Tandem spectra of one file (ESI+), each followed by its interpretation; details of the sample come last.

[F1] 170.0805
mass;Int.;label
70.0661;12;C4H8N+
84.0808;15;C5H10N+
100.0757;30;C5H10NO+
109.0761;13;
125.0711;23;
126.0552;16;C6H8NO2+
134.0602;26;C8H8NO+
152.0707;100;C8H10NO2+
153.0754;11;
170.0808;91;C8H12NO3+ precursor
ID: [M+H]+ of C8H11NO3; best candidate, uncertain: pyridoxine, Cc1ncc(CO)c(CO)c1O. Confidence 0.66. Elutes at 0.4 min.
Ranked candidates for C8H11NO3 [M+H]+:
- pyridoxine, Cc1ncc(CO)c(CO)c1O 66%
- not listed 34%

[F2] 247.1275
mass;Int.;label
72.0810;100;C4H10N+
84.0808;26;C5H10N+
86.0965;88;C5H12N+
147.0139;11;
148.0605;33;C5H10NO4+
184.0606;11;C8H10NO4+
200.1283;31;
228.1213;12;
230.1015;12;C10H16NO5+
247.1283;11;C10H19N2O5+ precursor
ID: C10H19N2O5+; most likely C10H18N2O5 as [M+H]+. No structure assigned. Class: Carboxylic acids and derivatives. Confidence 0.91. Elutes at 0.4 min.
Ranked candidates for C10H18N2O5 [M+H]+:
- Ile-Asp, CCC(C)C(N)C(=O)NC(CC(=O)O)C(=O)O 13%
- Leu-Asp, CC(C)CC(N)C(=O)NC(CC(=O)O)C(=O)O 11%
- Asp-Ile, CCC(C)C(NC(=O)C(N)CC(=O)O)C(=O)O 7%
- not listed 69%

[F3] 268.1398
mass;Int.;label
84.0809;4;C5H10N+
86.0965;14;C5H12N+
110.0714;16;
132.1021;13;C6H14NO2+
136.0621;7;
137.0460;100;
138.0501;5;
ID: Tentative composition C10H22NO7+. This ion alone may not settle the call. Confidence 0.84. Elutes at 0.4 min.

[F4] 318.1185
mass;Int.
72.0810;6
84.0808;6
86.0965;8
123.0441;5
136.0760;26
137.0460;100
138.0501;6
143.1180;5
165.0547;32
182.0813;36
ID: Fragments with one fitting formula: 86.0965 C5H12N+, 84.0808 C5H10N+, 72.0810 C4H10N+. Formula: undetermined. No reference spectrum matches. Elutes at 0.4 min.

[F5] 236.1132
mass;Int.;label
58.0656;39;C3H8N+
72.0810;47;C4H10N+
84.0445;31;C4H6NO+
84.0809;35;C5H10N+
86.0965;28;C5H12N+
126.0551;71;C6H8NO2+
138.0553;100;C7H8NO2+
144.0657;48;C6H10NO3+
146.0602;29;C9H8NO+
186.0763;27;C8H12NO4+
ID: Tentatively Methyl 2-acetamido-2-deoxy-glucopyranoside, COC1OC(CO)C(O)C(O)C1NC(C)=O or a related isomer (C9H17NO6, [M+H]+). Class: Organooxygen compounds. Confidence 0.67. Elutes at 0.4 min.
Ranked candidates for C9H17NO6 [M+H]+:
- Methyl 2-acetamido-2-deoxy-glucopyranoside, COC1OC(CO)C(O)C(O)C1NC(C)=O 20%
- COC1C(O)C(CO)OC(O)C1NC(C)=O 3%
- not listed 77%

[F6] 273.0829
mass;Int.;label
70.0654;10;
72.0810;11;
84.0808;11;
86.0965;6;
114.0663;19;
116.0707;5;
137.0460;100;C5H5N4O+
138.0499;6;
159.0277;25;
171.1492;5;
ID: Tentative composition C10H9N8O2+. This scan alone may not settle the call. Confidence 0.73. Elutes at 0.5 min.

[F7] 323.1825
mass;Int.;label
58.0656;8;C3H8N+
60.0560;100;
84.0809;7;C5H10N+
86.0965;8;C5H12N+
127.0867;42;C6H11N2O+
132.1020;3;
219.0766;4;
238.1548;5;C12H20N3O2+
264.1338;20;C13H18N3O3+
265.1373;4;
ID: Tentative composition C14H23N6O3+. Confidence 0.58. Elutes at 0.5 min.

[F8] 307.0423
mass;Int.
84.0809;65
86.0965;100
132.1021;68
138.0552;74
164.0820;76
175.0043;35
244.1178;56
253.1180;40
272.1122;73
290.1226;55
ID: Fragments with one fitting formula: 86.0965 C5H12N+, 84.0809 C5H10N+. Formula: undetermined. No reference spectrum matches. Elutes at 0.5 min.

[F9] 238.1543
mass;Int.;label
58.0656;67;C3H8N+
72.0810;69;C4H10N+
84.0809;52;C5H10N+
86.0965;28;C5H12N+
101.1074;33;C5H13N2+
132.0810;26;C9H10N+
136.0760;100;C8H10NO+
140.0345;25;
192.1022;43;C11H14NO2+
224.0903;40;
ID: C12H20N3O2+; most likely C12H19N3O2 as [M+H]+. No structure assigned. Confidence 0.87. Elutes at 0.5 min.

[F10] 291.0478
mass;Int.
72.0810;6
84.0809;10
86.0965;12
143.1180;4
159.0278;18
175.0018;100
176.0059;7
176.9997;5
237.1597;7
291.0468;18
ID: Fragments with one fitting formula: 86.0965 C5H12N+, 84.0809 C5H10N+, 72.0810 C4H10N+. Formula: undetermined. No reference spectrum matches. Elutes at 0.5 min.

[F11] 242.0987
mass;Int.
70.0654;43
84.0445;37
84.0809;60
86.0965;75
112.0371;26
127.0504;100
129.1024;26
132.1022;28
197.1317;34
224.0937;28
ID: Fragments with one fitting formula: 86.0965 C5H12N+, 84.0809 C5H10N+, 84.0445 C4H6NO+, 70.0654 C4H8N+. Formula: undetermined. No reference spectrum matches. Elutes at 0.5 min.

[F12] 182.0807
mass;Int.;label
113.9638;15;
119.0493;22;C8H7O+
123.0442;36;C7H7O2+
136.0760;100;C8H10NO+ tyrosine immonium
147.0442;18;C9H7O2+
148.0390;16;C8H6NO2+
150.0550;24;C8H8NO2+
165.0547;40;C9H9O3+
166.0495;68;C8H8NO3+
182.0803;20;C9H12NO3+ precursor
ID: [M+H]+ of C9H11NO3, probably Tyrosine, NC(Cc1ccc(O)cc1)C(=O)O. Confidence 0.80. Elutes at 0.5 min.
Ranked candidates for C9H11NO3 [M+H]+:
- Tyrosine, NC(Cc1ccc(O)cc1)C(=O)O 80%
- not listed 20%

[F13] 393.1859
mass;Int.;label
84.0809;21;C5H10N+
86.0965;32;C5H12N+
96.0444;15;C5H6NO+
120.0809;18;C8H10N+
164.1071;56;C10H14NO+
200.1283;31;C10H18NO3+
263.0883;21;C9H15N2O7+
339.1550;100;C16H23N2O6+
340.1580;22;
357.1653;18;C16H25N2O7+
ID: C16H29N2O9+; most likely C16H28N2O9 as [M+H]+. No structure assigned. Confidence 0.74. Elutes at 0.5 min.

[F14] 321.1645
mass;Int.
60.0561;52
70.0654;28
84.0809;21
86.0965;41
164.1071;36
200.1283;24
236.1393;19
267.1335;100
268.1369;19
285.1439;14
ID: Neutral losses: 2 H2O to 285.1439, 3 H2O to 267.1335. Formula candidates: C13H25N2O7+ 0.57. The first would be C13H24N2O7 as [M+H]+. Assuming C13H25N2O7+: main product ions: 285.1439 C13H21N2O5+, 267.1335 C13H19N2O4+, 200.1283 C10H18NO3+, 164.1071 C10H14NO+, 86.0965 C5H12N+, 84.0809 C5H10N+, 70.0654 C4H8N+. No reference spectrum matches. Elutes at 0.6 min.

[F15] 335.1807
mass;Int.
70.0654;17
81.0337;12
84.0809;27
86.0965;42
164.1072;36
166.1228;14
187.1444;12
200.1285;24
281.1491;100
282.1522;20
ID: Neutral losses: 3 H2O to 281.1491. Fragments with one fitting formula: 86.0965 C5H12N+, 84.0809 C5H10N+, 70.0654 C4H8N+. Formula candidates: C14H27N2O7+ 0.27. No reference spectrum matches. Elutes at 0.6 min.

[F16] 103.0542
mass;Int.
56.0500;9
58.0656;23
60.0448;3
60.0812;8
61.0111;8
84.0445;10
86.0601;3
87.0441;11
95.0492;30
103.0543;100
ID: Ion formula C8H7+; adduct and structure open. This scan alone may not settle the call. Elutes at 0.6 min.

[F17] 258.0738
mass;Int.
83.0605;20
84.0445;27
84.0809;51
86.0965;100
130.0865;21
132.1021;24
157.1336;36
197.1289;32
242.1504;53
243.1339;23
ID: Fragments with one fitting formula: 86.0965 C5H12N+, 84.0809 C5H10N+, 84.0445 C4H6NO+, 83.0605 C4H7N2+. Formula: undetermined. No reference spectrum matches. Elutes at 0.6 min.

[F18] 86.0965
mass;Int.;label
56.9653;10;
57.0340;5;
57.0578;13;
58.0656;6;C3H8N+
59.0496;10;
69.0087;22;
69.0338;11;
69.0702;57;C5H9+
72.9374;9;
86.0965;100;C5H12N+ precursor
ID: Tentative composition C5H12N+. May be an in-source fragment. Confidence 0.87. Elutes at 0.6 min.

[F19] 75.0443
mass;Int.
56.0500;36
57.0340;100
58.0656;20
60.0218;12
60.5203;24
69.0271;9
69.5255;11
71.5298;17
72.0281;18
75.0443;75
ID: C3H7O2+; most likely C3H6O2 as [M+H]+. No structure assigned. Elutes at 0.6 min.

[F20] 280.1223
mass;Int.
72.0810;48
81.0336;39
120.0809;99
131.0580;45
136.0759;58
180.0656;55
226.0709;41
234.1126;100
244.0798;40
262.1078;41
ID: Fragments with one fitting formula: 120.0809 C8H10N+, 72.0810 C4H10N+. Formula: undetermined. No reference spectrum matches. Elutes at 0.6 min.

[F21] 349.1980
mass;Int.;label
72.0810;40;C4H10N+
86.0965;38;C5H12N+
114.0915;33;C6H12NO+
128.1071;21;C7H14NO+
150.0914;55;C9H12NO+
186.1127;32;C9H16NO3+
189.1236;23;C8H17N2O3+
231.1338;49;C10H19N2O4+
267.1379;26;
295.1645;100;C15H23N2O4+
ID: C15H29N2O7+; most likely C15H28N2O7 as [M+H]+. No structure assigned. Class: Carboxylic acids and derivatives. Confidence 0.89. Elutes at 0.7 min.

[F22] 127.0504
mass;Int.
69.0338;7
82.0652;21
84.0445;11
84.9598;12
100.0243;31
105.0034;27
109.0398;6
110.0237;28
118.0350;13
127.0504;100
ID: [M+H]+ of C5H6N2O2; best candidate, uncertain: Thymine, Cc1cnc(O)nc1O. Elutes at 0.7 min.

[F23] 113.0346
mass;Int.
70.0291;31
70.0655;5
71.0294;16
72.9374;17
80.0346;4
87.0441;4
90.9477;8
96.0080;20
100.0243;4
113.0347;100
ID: [M+H]+ of C4H4N2O2; best candidate, uncertain: Uracil, O=c1cc[nH]c(=O)[nH]1. Elutes at 0.7 min.

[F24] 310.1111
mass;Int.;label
84.0445;51;C4H6NO+
84.0809;80;C5H10N+
97.0285;52;C5H5O2+
136.0760;74;C8H10NO+
148.0606;51;C5H10NO4+
165.0548;57;C9H9O3+
182.0813;48;C9H12NO3+
226.0710;64;C10H12NO5+
274.0917;55;C11H16NO7+
292.1075;100;
ID: C11H20NO9+; most likely C11H19NO9 as [M+H]+. No structure assigned. This scan alone may not settle the call. Confidence 0.72. Elutes at 0.7 min.
Ranked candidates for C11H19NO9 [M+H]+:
- N-acetylneuraminate, CC(=O)NC1C(O)CC(O)(C(=O)O)OC1C(O)C(O)CO 25%
- Aceneuramic acid, CC(=O)NC(C(O)CC(=O)C(=O)O)C(O)C(O)C(O)CO 17%
- CC(=O)NC(C(O)C(O)CO)C1OC(O)(C(=O)O)CC1O 12%
- CC(=O)NC1C(O)CC2(OC1C(O)C(O)CO)OC2(O)O 4%
- CC(=O)NC1C(O)CC(O)(C(=O)O)OC(C(O)CO)C1O 3%
- not listed 39%

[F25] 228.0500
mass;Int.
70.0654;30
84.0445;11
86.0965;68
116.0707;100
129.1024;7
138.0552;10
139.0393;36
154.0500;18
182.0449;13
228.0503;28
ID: Ion formula C9H10NO6+; adduct and structure open. Elutes at 0.7 min.

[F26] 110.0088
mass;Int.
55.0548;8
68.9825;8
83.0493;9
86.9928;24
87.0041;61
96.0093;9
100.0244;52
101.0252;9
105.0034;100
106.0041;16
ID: Probably not a sample metabolite as such: magnesium adduct ion, MgC3H4NO2+. Confidence 0.96. Elutes at 0.7 min.

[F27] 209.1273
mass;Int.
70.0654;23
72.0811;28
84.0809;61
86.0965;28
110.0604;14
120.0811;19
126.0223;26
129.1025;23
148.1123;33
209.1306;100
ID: Formula candidates: C11H17N2O2+ 0.59. Assuming C11H17N2O2+: main product ions: 148.1123 C10H14N+, 129.1025 C6H13N2O+, 120.0811 C8H10N+, 110.0604 C6H8NO+, 86.0965 C5H12N+, 84.0809 C5H10N+, 72.0811 C4H10N+, 70.0654 C4H8N+. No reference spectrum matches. Elutes at 0.7 min.

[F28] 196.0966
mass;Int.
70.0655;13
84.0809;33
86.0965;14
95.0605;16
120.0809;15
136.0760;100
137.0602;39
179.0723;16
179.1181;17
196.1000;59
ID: Neutral losses: C2H4O2 to 136.0760. Formula candidates: C10H14NO3+ 0.82. The first would be C10H13NO3 as [M+H]+. Assuming C10H14NO3+: peaks explained: 137.0602 C8H9O2+, 136.0760 C8H10NO+, 120.0809 C8H10N+, 84.0809 C5H10N+, 70.0655 C4H8N+. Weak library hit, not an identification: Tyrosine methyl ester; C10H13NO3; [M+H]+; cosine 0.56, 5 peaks. Elutes at 0.7 min.

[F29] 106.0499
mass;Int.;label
56.9654;3;
60.0449;100;C2H6NO+
61.0482;3;
79.0545;9;
84.0809;13;
88.0394;20;C3H6NO2+
100.0244;8;
106.0500;5;C3H8NO3+ precursor
ID: [M+H]+ of C3H7NO3, probably SERINE, NC(CO)C(=O)O. Class: Carboxylic acids and derivatives. Confidence 0.82. Elutes at 0.7 min.
Ranked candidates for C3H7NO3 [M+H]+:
- SERINE, NC(CO)C(=O)O 82%
- not listed 18%

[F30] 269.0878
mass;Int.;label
70.0654;13;C4H8N+
84.0809;25;C5H10N+
86.0965;12;
110.0714;23;C5H8N3+
127.0392;19;C6H7O3+
137.0461;100;C5H5N4O+
138.0566;16;
152.0569;12;
153.0428;16;
211.1443;16;
ID: [M+H]+ of C10H12N4O5; best candidate, uncertain: Allopurinol riboside, OCC1OC(n2ncc3c(O)ncnc32)C(O)C1O. Class: Purine nucleosides. Confidence 0.69. Elutes at 0.7 min.
Ranked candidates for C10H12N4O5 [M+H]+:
- Allopurinol riboside, OCC1OC(n2ncc3c(O)ncnc32)C(O)C1O 69%
- Inosine, O=c1nc[nH]c2c1ncn2C1OC(CO)C(O)C1O 20%
- not listed 11%

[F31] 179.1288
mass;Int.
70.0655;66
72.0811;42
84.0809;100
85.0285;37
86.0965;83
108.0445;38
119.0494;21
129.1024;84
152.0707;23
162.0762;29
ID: Tentative composition C9H15N4+. This spectrum alone may not be enough to confirm it. Elutes at 0.8 min.

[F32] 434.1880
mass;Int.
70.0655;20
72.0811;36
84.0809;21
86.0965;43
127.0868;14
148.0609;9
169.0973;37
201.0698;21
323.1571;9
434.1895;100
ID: Fragments with one fitting formula: 86.0965 C5H12N+, 84.0809 C5H10N+, 72.0811 C4H10N+, 70.0655 C4H8N+. Formula: undetermined. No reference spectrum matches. Elutes at 0.8 min.

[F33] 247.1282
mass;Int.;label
72.0811;29;C4H10N+
84.0809;18;C5H10N+
86.0965;100;C5H12N+
88.0394;37;C3H6NO2+
104.0529;23;
132.1022;54;C6H14NO2+
141.1025;21;C7H13N2O+
166.0863;24;C9H12NO2+
201.1269;38;
212.0919;20;C10H14NO4+
ID: Tentatively aspartylleucine, CC(C)CC(NC(=O)C(N)CC(=O)O)C(=O)O or a related isomer (C10H18N2O5, [M+H]+). Class: Carboxylic acids and derivatives. Confidence 0.61. Elutes at 0.8 min.
Ranked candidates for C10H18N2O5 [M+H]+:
- aspartylleucine, CC(C)CC(NC(=O)C(N)CC(=O)O)C(=O)O 61%
- Asp-Ile, CCC(C)C(NC(=O)C(N)CC(=O)O)C(=O)O 8%
- not listed 31%

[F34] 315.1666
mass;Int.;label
70.0655;18;C4H8N+
72.0811;10;C4H10N+
84.0809;15;C5H10N+
86.0965;20;C5H12N+
114.0663;100;C4H8N3O+
116.0707;11;
129.1023;7;C6H13N2O+
166.0612;10;C7H8N3O2+
297.1538;6;C13H21N4O4+
315.1637;8;C13H23N4O5+ precursor
ID: Tentative composition C13H23N4O5+. This spectrum alone may not be enough to confirm it. Confidence 0.62. Elutes at 0.8 min.

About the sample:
Sample origin: Mus musculus
Instrument: Q-Exactive
Preparation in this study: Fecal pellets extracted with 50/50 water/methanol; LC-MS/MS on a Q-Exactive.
Setting: In chamber
Time: collection 1
Treatment: intermittent hypoxia (IHH)
Extract: 50/50 water/methanol
Dose: 4 weeks
Latitude and longitude as deposited: 32.84 N, 117.26 W
Material: feces
Genotype: LDLR knockout
Cage: 9
Medium: high-fat diet
Dataset: Mouse Fecal Metabolites
